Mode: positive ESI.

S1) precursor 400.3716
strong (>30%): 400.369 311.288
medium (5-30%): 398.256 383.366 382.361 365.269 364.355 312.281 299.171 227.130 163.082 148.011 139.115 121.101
Losses from the precursor: H2O to 382.361, 2 H2O to 364.355. Formula: undetermined. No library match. RT 432 s.

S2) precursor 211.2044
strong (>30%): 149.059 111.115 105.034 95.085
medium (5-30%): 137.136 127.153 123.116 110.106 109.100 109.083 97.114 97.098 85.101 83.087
Ion formula C14H27O+; adduct and structure open. A better scan would help confirm this. (p = 0.97). RT 418 s.
Ranked candidates for C14H28O2 [M+H-H2O]+: Myristic acid, CCCCCCCCCCCCCC(=O)O 0.30 | 1-hydroxytetradecan-4-one, CCCCCCCCCCC(=O)CCCO 0.03 | none of these 0.67
Peak formulas, by exact mass: 123.116 = C9H15+ loss of C5H12O | 111.115 = C8H15+ | 109.100 = C8H13+ | 95.085 = C7H11+ | 85.101 = C6H13+ | 83.087 = C6H11+

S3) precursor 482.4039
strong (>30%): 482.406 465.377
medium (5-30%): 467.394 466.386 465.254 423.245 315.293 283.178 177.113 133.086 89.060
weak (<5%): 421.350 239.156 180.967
Likely formula C25H52O7 ([M+NH4]+, ion C25H56NO7+). (p = 0.86). RT 406 s.
Ranked candidates for C25H52O7 [M+NH4]+: CCCCCCCCCCCCCOCCOCCOCCOCCOCCOCCO 0.33 | CC(C)CCCCCCCCCCOCCOCCOCCOCCOCCOCCO 0.15 | none of these 0.52
Peak formulas, by exact mass: 482.406 = C25H56NO7+ (precursor) | 465.377 = C25H53O7+ loss of NH3 | 421.350 = C23H49O6+ loss of C2H7NO | 283.178 = C12H27O7+

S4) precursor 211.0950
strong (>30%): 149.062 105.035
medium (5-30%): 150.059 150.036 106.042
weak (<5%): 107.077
Ion formula C11H15O4+; adduct and structure open. A better scan would help confirm this. Some main peaks are unassigned, so the spectrum may be mixed. RT 430 s.

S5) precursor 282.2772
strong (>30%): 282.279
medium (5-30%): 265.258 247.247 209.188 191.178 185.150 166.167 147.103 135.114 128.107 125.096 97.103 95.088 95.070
Likely formula C18H35NO ([M+H]+, ion C18H36NO+). RT 434 s.

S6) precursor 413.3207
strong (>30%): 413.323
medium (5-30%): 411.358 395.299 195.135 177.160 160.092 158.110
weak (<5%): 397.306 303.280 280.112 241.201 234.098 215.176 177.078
Best ion formula, uncertain: C24H45O5+. A better scan would help confirm this. RT 422 s.

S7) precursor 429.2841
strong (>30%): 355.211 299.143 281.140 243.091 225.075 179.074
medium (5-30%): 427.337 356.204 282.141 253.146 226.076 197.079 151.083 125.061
Best ion formula, uncertain: C23H41O7+. A better scan would help confirm this. Some main peaks are unassigned, so the spectrum may be mixed. RT 427 s.

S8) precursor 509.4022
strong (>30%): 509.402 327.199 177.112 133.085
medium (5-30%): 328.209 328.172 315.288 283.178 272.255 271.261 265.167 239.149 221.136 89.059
Best ion formula, uncertain: C27H57O8+. A better scan would help confirm this. (p = 0.80). RT 405 s.
Ranked candidates for C27H56O8 [M+H]+: CC(C)CCCCCCCCCCOCCOCCOCCOCCOCCOCCOCCO 0.05 | CCCCCCCCCCCCCOCCOCCOCCOCCOCCOCCOCCO 0.04 | CCCCCCCC(CCCCC)OCCOCCOCCOCCOCCOCCOCCO 0.04 | CCCCCCCOCCOCCOCCOCCOCCOCCOCCOCCCCCC 0.03 | CCCCCCCCC(CCCC)OCCOCCOCCOCCOCCOCCOCCO 0.03 | none of these 0.81
Peak formulas, by exact mass: 509.402 = C27H57O8+ (precursor) | 327.199 = C14H31O8+ | 315.288 = C19H39O3+ | 283.178 = C12H27O7+ | 271.261 = C17H35O2+ | 265.167 = C12H25O6+ | 239.149 = C10H23O6+

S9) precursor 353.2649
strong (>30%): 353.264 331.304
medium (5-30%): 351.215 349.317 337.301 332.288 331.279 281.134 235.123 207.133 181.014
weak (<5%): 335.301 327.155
Ion formula C19H38NaO4+; adduct and structure open. This ion alone may not settle the call. RT 431 s.

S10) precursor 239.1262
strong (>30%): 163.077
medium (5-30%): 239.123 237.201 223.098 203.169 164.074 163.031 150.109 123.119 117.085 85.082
Likely formula C13H18O4 ([M+H]+, ion C13H19O4+). A better scan would help confirm this. (p = 0.90). RT 431 s.
Ranked candidates for C13H18O4 [M+H]+: 1-(2-hydroxypropoxy)propan-2-yl benzoate, CC(O)COCC(C)OC(=O)c1ccccc1 0.29 | 3-(3-hydroxypropoxy)propyl benzoate, O=C(OCCCOCCCO)c1ccccc1 0.10 | 2-(2-hydroxypropoxy)propyl benzoate, CC(O)COC(C)COC(=O)c1ccccc1 0.05 | 1-(1-hydroxypropan-2-yloxy)propan-2-yl benzoate, CC(CO)OCC(C)OC(=O)c1ccccc1 0.05 | 2-(1-hydroxypropan-2-yloxy)propyl benzoate, CC(CO)OC(C)COC(=O)c1ccccc1 0.03 | none of these 0.48
Peak formulas, by exact mass: 223.098 = C12H15O4+ loss of CH4 | 163.077 = C10H11O2+ loss of C3H8O2

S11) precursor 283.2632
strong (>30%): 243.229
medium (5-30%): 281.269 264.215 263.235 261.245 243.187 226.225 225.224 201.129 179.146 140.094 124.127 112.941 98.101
Best ion formula, uncertain: C18H35O2+. Some main peaks are unassigned, so the spectrum may be mixed. RT 438 s.

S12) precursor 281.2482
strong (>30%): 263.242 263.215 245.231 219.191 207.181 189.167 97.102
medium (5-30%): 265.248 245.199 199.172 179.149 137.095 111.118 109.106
Best ion formula, uncertain: C18H33O2+. Some main peaks are unassigned, so the spectrum may be mixed. RT 439 s.

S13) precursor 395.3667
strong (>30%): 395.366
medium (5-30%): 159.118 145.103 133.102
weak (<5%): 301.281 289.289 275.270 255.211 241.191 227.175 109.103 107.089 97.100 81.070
Best ion formula, uncertain: C29H47+. (p = 0.88). RT 427 s.
Ranked candidates: Ikshusterol, CCC(CCC(C)C1CCC2C3C(O)C=C4CC(O)CCC4(C)C3CCC12C)C(C)C as [M+H-2H2O]+ 0.19 | Stigmast-4-ene-3,6-diol, CCC(CCC(C)C1CCC2C3CC(O)C4=CC(O)CCC4(C)C3CCC12C)C(C)C as [M+H-2H2O]+ 0.04 | CCC(CCC(C)C1CCC2C3C=CC4=CC=CCC4(C)C3CCC12C)C(C)C as [M+H]+ 0.04 | none of these 0.73
Peak formulas, by exact mass: 395.366 = C29H47+ (precursor) | 289.289 = C21H37+ | 255.211 = C19H27+ | 159.118 = C12H15+ | 145.103 = C11H13+ | 133.102 = C10H13+ | 97.100 = C7H13+ | 81.070 = C6H9+

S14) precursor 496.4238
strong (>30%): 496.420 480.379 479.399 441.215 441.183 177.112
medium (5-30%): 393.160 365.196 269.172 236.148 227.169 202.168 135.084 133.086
Best ion formula, uncertain: C26H58NO7+. A better scan would help confirm this. Some main peaks are unassigned, so the spectrum may be mixed. RT 440 s.

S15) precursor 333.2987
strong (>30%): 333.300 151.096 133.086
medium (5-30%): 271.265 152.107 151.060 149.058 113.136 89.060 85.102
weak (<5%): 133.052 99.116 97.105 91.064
Tentatively 2-[2-(2-tridecoxyethoxy)ethoxy]ethanol, CCCCCCCCCCCCCOCCOCCOCCO or a related isomer (C19H40O4, [M+H]+). (p = 0.51). RT 415 s.
Ranked candidates for C19H40O4 [M+H]+: 2-[2-(2-tridecoxyethoxy)ethoxy]ethanol, CCCCCCCCCCCCCOCCOCCOCCO 0.41 | none of these 0.59
Peak formulas, by exact mass: 333.300 = C19H41O4+ (precursor) | 271.265 = C17H35O2+ loss of C2H6O2 | 151.096 = C6H15O4+ | 99.116 = C7H15+ | 85.102 = C6H13+

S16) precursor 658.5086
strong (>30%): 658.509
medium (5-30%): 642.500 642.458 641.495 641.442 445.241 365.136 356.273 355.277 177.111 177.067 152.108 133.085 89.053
Best ion formula, uncertain: C33H72NO11+. A better scan would help confirm this. RT 409 s.

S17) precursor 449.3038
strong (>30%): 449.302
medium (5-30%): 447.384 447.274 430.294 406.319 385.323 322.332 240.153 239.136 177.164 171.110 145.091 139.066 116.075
Best ion formula, uncertain: C28H42NaO3+. This ion alone may not settle the call. RT 434 s.

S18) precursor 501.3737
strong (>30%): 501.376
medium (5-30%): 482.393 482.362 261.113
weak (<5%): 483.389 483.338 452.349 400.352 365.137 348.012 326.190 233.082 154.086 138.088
Best ion formula, uncertain: C26H54NaO7+. This ion alone may not settle the call. RT 427 s.

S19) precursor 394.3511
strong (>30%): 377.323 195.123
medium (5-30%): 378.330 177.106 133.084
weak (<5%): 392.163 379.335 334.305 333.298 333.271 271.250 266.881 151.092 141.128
Likely formula C21H44O5 ([M+NH4]+, ion C21H48NO5+). A better scan would help confirm this. (p = 0.74). RT 414 s.
Peak formulas, by exact mass: 377.323 = C21H45O5+ loss of NH3 | 333.298 = C19H41O4+ loss of C2H7NO | 195.123 = C8H19O5+

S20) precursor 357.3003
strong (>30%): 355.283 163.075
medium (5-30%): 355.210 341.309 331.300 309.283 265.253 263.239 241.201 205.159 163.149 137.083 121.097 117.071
Best ion formula, uncertain: C21H41O4+. RT 436 s.

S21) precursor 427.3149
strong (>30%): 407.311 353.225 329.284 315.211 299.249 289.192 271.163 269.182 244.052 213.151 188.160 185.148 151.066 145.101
Best ion formula, uncertain: C28H43O3+. A better scan would help confirm this. RT 441 s.

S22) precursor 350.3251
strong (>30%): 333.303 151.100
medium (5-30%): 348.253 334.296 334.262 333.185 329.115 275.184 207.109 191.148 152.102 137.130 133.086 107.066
Best ion formula, uncertain: C19H44NO4+. A better scan would help confirm this. RT 416 s.

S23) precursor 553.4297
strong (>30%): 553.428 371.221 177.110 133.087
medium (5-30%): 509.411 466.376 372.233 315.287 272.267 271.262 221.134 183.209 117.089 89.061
Best ion formula, uncertain: C29H61O9+. RT 405 s.

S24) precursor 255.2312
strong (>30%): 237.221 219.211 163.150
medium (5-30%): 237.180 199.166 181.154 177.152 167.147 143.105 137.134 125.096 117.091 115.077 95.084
Ion formula C16H31O2+; adduct and structure open. RT 428 s.

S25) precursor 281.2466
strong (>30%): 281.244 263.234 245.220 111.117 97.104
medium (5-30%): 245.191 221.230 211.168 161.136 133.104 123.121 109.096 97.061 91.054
Low-mass fragments fit 111.117 C8H15+. Formula: undetermined. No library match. RT 406 s.

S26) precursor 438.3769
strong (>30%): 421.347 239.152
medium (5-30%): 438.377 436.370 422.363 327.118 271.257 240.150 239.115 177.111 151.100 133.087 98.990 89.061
Best ion formula, uncertain: C23H52NO6+. A better scan would help confirm this. RT 409 s.

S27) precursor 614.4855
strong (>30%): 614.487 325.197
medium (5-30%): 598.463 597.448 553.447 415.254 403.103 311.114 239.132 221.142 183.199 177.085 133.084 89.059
Best ion formula, uncertain: C31H68NO10+. A better scan would help confirm this. RT 410 s.

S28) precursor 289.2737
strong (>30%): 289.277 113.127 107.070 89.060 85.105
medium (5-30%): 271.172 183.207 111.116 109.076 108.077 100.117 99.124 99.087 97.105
Low-mass fragments fit 89.060 C4H9O2+. Formula: undetermined. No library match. RT 409 s.

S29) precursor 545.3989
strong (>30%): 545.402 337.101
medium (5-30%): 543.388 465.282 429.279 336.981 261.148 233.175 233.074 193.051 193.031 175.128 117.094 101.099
Best ion formula, uncertain: C28H58NaO8+. This ion alone may not settle the call. RT 427 s.

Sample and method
Source: Homo sapiens
MS platform: maXis
Treatment: decomposition of donor body outdoors
Method: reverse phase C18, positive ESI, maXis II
Material: skin swab
Extract: 80% methanol
Clinical group: deceased
Dataset: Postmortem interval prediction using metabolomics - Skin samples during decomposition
